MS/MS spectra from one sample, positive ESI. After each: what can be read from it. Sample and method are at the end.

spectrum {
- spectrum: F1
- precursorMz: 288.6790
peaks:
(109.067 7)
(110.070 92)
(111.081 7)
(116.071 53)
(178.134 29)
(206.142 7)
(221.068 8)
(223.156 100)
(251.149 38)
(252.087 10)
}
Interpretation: No confident formula. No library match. Elutes at 3.1 min.

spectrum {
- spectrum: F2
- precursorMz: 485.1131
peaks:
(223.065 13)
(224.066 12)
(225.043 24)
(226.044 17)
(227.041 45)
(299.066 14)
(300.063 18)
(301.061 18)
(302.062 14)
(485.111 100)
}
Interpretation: Ion formula probably C23H21F3N2NaO3S+. Another ion of the same compound would help confirm this. Elutes at 7.1 min.
Annotated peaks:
224.066 C10H10F3NNa+
485.111 C23H21F3N2NaO3S+ (precursor)

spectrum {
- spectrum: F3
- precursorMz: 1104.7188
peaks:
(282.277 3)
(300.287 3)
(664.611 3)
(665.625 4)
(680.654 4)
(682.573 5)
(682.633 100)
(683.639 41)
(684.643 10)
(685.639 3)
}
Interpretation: [M+H]+ of C54H106NO19P; a weak lead is MIPC-D (C24), CCCCCCCCCCCCCCCCCCCCCC(O)C(O)C(=O)NC(COP(=O)(O)OC1C(O)C(O)C(O)C(O)C1OC1OC(CO)C(O)C(O)C1O)C(O)C(O)CCCCCCCCCCCCCC or something close to it. Elutes at 7.8 min.
Annotated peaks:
682.573 C37H81NO7P+
682.633 C42H84NO5+
Ranked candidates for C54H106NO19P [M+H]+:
MIPC-D (C24), CCCCCCCCCCCCCCCCCCCCCC(O)C(O)C(=O)NC(COP(=O)(O)OC1C(O)C(O)C(O)C(O)C1OC1OC(CO)C(O)C(O)C1O)C(O)C(O)CCCCCCCCCCCCCC 0.13
something else 0.87

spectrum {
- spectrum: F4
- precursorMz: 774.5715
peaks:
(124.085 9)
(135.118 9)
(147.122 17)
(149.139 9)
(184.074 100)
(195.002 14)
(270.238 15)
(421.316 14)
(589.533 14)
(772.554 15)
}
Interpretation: Low-mass fragments fit 149.139 C5H17N4O+, 135.118 C10H15+. No confident formula. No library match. Elutes at 8.0 min.

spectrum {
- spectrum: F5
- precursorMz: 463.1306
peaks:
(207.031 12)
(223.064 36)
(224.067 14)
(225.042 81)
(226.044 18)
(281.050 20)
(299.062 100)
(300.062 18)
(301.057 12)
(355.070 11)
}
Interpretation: No confident formula. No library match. Elutes at 7.1 min.

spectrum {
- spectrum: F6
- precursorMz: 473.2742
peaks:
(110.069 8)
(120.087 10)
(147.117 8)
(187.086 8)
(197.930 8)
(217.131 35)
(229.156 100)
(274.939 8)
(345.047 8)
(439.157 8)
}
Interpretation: C25H37N4O5+; most likely C25H36N4O5 as [M+H]+. No structure assigned. This scan alone may not settle the call. Elutes at 3.4 min.
Annotated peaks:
147.117 C11H15+
187.086 C11H11N2O+
229.156 C14H19N3+•
Ranked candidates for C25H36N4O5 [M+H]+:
CCC(C)C(NC(=O)C1CCCN1C(=O)C(Cc1ccccc1)NC(=O)C1CCCN1)C(=O)O (in silico) 0.15
CC(C)CC(NC(=O)C1CCCN1C(=O)C(Cc1ccccc1)NC(=O)C1CCCN1)C(=O)O (in silico) 0.03
something else 0.82

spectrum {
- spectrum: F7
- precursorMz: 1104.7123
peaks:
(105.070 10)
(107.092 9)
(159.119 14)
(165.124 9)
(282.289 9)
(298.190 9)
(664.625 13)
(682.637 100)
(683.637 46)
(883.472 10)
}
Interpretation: Ion formula probably C54H107NO19P+. Elutes at 6.4 min.
Annotated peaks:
105.070 C8H9+
664.625 C42H82NO4+
Ranked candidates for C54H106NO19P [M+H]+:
MIPC-D (C24), CCCCCCCCCCCCCCCCCCCCCC(O)C(O)C(=O)NC(COP(=O)(O)OC1C(O)C(O)C(O)C(O)C1OC1OC(CO)C(O)C(O)C1O)C(O)C(O)CCCCCCCCCCCCCC 0.29
something else 0.71

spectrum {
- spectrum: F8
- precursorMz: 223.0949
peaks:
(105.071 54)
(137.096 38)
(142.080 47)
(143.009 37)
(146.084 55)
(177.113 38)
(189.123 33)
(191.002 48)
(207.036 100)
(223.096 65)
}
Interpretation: Neutral losses: C3H2O3 to 137.096. No confident formula. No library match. Elutes at 4.6 min.

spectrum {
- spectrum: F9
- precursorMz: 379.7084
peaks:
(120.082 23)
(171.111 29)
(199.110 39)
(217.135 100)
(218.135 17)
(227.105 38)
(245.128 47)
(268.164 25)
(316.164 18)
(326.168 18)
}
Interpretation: Low-mass fragments fit 120.082 C8H10N+. No confident formula. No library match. Elutes at 3.5 min.

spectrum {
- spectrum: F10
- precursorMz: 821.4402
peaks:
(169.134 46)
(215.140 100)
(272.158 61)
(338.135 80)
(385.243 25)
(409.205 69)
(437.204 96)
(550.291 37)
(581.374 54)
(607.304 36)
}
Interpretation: C38H61N8O12+; most likely C38H60N8O12 as [M+H]+. No structure assigned. Elutes at 3.5 min.
Annotated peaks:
169.134 C9H17N2O+
215.140 C13H17N3+•
Ranked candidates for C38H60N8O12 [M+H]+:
CC(C)CC(NC(=O)C(NC(=O)C1CCCN1C(=O)C(CCC(=O)O)NC(=O)C1CCC(=O)N1)C(C)C)C(=O)NCC(=O)N1CCCC1C(=O)NC(C(=O)O)C(C)C (in silico) 0.20
something else 0.80

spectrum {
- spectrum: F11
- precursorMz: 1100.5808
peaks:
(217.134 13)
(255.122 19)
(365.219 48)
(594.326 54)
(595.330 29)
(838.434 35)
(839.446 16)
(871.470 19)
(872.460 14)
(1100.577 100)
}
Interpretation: Ion formula probably C55H78N11O13+. This scan alone may not settle the call. Elutes at 3.6 min.
Annotated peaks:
217.134 C13H17N2O+
1100.577 C55H78N11O13+ (precursor)
Ranked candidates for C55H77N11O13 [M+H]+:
CCC(C)C(NC(=O)C1CCCN1C(=O)CNC(=O)C1CCCN1C(=O)C(Cc1ccccc1)NC(=O)C1CCCN1C(=O)C(Cc1ccc(O)cc1)NC(=O)C(N)C(C)C)C(=O)N1CCCC1C(=O)NC(CC(N)=O)C(=O)O 0.11
something else 0.89

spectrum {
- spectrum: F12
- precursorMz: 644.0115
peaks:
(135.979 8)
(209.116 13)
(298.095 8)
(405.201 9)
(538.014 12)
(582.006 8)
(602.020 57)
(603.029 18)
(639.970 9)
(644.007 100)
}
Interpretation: No confident formula. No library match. Elutes at 4.4 min.

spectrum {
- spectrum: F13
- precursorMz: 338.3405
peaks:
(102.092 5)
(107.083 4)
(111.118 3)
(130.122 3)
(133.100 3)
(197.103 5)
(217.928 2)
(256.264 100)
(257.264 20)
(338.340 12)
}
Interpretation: C22H44NO+; most likely C22H43NO as [M+H]+. No structure assigned. This scan alone may not settle the call. Elutes at 8.3 min.
Annotated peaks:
102.092 C5H12NO+
256.264 C16H34NO+ (loss of C6H10)
338.340 C22H44NO+ (precursor)
Ranked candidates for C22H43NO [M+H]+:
N-cyclohexylhexadecanamide, CCCCCCCCCCCCCCCC(=O)NC1CCCCC1 0.47
something else 0.53

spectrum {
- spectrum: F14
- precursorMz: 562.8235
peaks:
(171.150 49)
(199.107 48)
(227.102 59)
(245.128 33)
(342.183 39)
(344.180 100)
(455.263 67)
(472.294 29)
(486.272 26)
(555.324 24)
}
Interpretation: Low-mass fragments fit 171.150 C9H19N2O+. No confident formula. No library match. Elutes at 3.8 min.

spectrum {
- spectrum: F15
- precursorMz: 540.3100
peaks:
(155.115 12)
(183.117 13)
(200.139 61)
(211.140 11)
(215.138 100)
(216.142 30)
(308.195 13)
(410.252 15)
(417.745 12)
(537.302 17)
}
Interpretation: Formula candidates: C27H46N3O6S+, score 0.22. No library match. Elutes at 3.3 min.

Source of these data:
MS platform: maXis
Run type: blank
Method: maXis Q-TOF, C18, positive ESI
Project: 3DAtta texana fungus garden
Repository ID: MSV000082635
